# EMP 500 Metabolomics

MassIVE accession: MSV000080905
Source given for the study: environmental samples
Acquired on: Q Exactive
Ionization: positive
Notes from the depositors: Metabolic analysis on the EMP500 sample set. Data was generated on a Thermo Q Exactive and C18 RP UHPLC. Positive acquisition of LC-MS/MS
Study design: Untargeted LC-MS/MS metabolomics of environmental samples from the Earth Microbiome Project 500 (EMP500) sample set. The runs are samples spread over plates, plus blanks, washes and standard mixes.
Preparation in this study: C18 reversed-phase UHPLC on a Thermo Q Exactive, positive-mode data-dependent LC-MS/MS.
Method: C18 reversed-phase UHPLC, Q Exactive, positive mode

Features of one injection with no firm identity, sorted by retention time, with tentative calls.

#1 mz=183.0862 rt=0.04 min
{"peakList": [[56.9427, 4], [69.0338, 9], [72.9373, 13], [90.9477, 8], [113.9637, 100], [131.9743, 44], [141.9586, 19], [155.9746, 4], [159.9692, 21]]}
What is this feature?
Ion formula C6H15O6+; adduct and structure open. Much of the strong signal is not assigned to this ion.

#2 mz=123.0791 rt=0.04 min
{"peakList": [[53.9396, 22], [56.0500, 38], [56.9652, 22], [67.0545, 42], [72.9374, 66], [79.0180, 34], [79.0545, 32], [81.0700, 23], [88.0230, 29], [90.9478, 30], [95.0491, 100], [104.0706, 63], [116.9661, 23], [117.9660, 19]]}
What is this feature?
Tentative composition C8H11O+.

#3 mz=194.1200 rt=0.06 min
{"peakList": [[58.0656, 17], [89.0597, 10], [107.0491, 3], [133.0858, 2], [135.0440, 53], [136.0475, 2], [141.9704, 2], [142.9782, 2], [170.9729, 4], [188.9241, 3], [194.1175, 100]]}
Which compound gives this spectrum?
Ion C11H16NO2+, likely [M+H]+ of C11H15NO2; structure open.
Structure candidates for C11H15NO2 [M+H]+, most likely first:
  20% Butyl 4-aminobenzoate, CCCCOC(=O)c1ccc(N)cc1
  4% pentyl pyridine-4-carboxylate, CCCCCOC(=O)c1ccncc1
  76% not listed
Peaks:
  58.0656 C3H8N+
  107.0491 C7H7O+ loss of C4H9NO
  135.0440 C8H7O2+ loss of C3H9N
  194.1175 C11H16NO2+ precursor

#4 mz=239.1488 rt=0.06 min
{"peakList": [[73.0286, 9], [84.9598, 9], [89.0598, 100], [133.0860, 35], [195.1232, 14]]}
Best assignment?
Likely pentaethylene glycol, OCCOCCOCCOCCOCCO or a close isomer (C10H22O6, [M+H]+). Class: Organooxygen compounds.
Structure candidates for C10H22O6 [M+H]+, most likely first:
  43% pentaethylene glycol, OCCOCCOCCOCCOCCO
  57% not listed
Peaks:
  73.0286 C3H5O2+
  89.0598 C4H9O2+
  133.0860 C6H13O3+
  195.1232 C8H19O5+ loss of C2H4O

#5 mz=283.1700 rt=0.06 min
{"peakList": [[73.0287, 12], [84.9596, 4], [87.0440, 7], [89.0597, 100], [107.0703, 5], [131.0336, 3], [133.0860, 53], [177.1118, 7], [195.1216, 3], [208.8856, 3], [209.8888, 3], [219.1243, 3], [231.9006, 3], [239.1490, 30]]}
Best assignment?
Small ions: 89.0597 C4H9O2+, 87.0440 C4H7O2+, 73.0287 C3H5O2+.

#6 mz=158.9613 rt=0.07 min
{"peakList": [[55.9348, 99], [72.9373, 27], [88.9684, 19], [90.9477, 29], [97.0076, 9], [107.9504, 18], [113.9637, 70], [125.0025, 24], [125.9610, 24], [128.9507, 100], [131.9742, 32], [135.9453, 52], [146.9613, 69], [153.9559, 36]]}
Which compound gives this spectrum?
Reads as inorganic or metal-containing ion.

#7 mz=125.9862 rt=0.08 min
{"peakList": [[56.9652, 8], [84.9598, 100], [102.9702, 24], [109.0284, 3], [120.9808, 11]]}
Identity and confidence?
Likely calcium adduct ion: CaC3H4NO2+.

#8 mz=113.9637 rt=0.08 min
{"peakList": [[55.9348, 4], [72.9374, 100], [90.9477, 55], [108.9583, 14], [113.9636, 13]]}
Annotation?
Likely iron adduct ion: FeC2H4NO+.

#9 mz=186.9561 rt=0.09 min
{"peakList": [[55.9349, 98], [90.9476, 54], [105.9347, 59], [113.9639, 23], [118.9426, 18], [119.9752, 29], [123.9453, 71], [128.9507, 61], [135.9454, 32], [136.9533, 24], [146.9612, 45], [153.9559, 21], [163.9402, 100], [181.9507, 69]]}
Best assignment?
Reads as inorganic or metal-containing ion.

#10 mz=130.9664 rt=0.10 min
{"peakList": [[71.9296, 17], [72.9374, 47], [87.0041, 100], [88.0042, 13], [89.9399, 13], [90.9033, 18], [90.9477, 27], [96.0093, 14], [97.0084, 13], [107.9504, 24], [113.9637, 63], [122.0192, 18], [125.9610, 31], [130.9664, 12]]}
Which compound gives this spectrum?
Likely iron adduct ion: FeC2H5NO2+.

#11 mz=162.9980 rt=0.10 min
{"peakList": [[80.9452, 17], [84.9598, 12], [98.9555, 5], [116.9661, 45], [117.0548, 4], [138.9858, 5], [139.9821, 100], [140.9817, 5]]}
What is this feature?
Reads as inorganic or metal-containing ion.

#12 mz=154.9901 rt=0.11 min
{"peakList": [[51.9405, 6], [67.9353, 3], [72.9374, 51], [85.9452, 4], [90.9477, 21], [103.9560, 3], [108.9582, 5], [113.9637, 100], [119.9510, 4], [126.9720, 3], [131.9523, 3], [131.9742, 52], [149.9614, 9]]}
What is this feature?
Reads as inorganic or metal-containing ion.

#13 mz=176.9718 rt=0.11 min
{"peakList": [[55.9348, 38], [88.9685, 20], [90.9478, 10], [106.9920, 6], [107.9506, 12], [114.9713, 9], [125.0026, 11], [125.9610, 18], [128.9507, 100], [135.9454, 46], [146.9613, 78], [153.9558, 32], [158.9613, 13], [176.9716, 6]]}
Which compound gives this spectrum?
Reads as inorganic or metal-containing ion.

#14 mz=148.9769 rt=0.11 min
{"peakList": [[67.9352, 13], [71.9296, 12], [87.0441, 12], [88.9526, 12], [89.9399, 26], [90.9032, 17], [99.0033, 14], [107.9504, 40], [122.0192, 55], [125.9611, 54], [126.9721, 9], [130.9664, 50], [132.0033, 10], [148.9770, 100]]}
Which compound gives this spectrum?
Reads as inorganic or metal-containing ion.

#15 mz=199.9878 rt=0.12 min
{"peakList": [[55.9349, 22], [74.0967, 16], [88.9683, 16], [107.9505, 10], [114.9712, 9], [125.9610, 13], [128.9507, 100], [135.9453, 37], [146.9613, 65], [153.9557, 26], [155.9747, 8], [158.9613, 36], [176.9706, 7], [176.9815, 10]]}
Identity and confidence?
Reads as inorganic or metal-containing ion.

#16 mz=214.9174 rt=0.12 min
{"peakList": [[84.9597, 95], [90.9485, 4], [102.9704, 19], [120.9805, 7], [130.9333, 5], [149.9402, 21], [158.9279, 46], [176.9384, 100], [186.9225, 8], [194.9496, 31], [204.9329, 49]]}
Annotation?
Reads as inorganic or metal-containing ion.

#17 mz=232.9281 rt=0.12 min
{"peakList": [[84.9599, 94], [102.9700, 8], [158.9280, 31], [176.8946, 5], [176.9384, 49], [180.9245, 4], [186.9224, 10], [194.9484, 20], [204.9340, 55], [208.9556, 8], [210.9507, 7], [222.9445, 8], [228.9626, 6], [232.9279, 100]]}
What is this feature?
Reads as inorganic or metal-containing ion.

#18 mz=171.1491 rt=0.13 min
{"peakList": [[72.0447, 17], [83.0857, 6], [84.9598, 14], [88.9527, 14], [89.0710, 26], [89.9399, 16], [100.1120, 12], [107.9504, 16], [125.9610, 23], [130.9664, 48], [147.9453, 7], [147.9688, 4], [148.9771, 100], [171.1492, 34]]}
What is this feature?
Tentative composition C9H19N2O+. Much of the strong signal is not assigned to this ion.

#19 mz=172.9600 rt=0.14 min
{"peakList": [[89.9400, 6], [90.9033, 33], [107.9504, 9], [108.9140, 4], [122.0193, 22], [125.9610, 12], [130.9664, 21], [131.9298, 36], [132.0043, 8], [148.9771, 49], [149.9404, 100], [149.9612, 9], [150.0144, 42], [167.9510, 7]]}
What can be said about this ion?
Reads as inorganic or metal-containing ion.

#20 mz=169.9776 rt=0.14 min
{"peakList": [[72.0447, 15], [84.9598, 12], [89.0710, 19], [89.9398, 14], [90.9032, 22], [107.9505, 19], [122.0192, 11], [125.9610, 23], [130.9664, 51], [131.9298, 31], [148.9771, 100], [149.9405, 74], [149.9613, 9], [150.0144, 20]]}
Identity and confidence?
Reads as inorganic or metal-containing ion.

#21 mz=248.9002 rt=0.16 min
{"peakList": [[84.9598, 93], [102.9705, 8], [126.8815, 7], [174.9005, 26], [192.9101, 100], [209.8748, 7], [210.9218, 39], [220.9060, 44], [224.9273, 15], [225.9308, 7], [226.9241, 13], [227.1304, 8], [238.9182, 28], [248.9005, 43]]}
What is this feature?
Reads as inorganic or metal-containing ion.

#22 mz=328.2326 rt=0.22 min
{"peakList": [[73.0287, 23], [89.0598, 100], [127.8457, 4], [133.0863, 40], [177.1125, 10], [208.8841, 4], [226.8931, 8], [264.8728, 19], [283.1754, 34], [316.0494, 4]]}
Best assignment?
[M+NH4]+ of C14H30O7; best candidate, uncertain: CCOCCOCCOCCOCCOCCOCCO.
Structure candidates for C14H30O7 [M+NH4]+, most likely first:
  60% CCOCCOCCOCCOCCOCCOCCO
  40% not listed
Peaks:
  73.0287 C3H5O2+
  89.0598 C4H9O2+
  133.0863 C6H13O3+
  177.1125 C8H17O4+
  283.1754 C12H27O7+ loss of C2H7N

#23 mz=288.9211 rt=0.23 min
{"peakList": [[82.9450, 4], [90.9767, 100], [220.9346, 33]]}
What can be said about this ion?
Reads as inorganic or metal-containing ion.

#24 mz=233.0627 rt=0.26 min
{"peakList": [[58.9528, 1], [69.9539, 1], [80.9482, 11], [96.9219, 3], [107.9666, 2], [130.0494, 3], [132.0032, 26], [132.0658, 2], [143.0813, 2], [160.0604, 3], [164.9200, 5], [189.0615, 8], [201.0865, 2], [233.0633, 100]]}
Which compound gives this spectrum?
Tentative composition C7H14NaO7+. Another ion of the same compound would help confirm this.

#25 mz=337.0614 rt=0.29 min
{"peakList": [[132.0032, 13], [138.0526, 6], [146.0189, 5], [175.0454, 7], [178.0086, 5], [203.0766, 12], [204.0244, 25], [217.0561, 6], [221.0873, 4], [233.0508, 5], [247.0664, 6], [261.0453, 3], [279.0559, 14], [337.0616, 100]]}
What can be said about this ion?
Formula candidates: C9H13N4O10+ (score 0.08, explains 94%).

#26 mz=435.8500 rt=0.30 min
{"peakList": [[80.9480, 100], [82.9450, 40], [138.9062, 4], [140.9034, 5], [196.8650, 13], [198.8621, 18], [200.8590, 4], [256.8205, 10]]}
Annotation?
Reads as inorganic or metal-containing ion.

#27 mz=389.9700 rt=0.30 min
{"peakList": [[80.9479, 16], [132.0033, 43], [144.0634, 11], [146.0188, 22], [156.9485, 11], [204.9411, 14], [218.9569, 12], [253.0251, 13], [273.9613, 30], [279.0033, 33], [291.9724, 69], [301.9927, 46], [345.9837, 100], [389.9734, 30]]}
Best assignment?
Reads as inorganic or metal-containing ion. This scan alone may not settle the call.

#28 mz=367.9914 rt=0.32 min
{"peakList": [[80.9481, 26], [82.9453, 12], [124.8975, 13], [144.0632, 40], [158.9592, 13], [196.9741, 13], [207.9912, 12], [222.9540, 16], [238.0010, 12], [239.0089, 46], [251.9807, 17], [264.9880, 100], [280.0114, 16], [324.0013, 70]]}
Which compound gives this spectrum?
Reads as metal adduct ion. This scan alone may not settle the call.

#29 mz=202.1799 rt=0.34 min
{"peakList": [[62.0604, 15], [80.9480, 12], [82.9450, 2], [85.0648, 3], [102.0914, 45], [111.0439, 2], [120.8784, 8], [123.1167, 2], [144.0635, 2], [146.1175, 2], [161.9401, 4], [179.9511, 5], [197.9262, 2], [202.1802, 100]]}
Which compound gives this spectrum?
Likely 4-Hydroxy-1-(2-hydroxyethyl)-2,2,6,6-tetramethylpiperidine, CC1(C)CC(O)CC(C)(C)N1CCO (C11H23NO2, [M+H]+).
Structure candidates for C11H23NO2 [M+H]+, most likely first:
  75% 4-Hydroxy-1-(2-hydroxyethyl)-2,2,6,6-tetramethylpiperidine, CC1(C)CC(O)CC(C)(C)N1CCO
  4% 1-(2-hydroxyethyl)-2,2,5,6-tetramethylpiperidin-4-ol, CC1C(O)CC(C)(C)N(CCO)C1C
  4% 1-(2-hydroxyethyl)-2,2,5,5-tetramethylpiperidin-4-ol, CC1(C)CN(CCO)C(C)(C)CC1O
  17% not listed
Peaks:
  62.0604 C2H8NO+
  85.0648 C5H9O+
  102.0914 C5H12NO+
  202.1802 C11H24NO2+ precursor
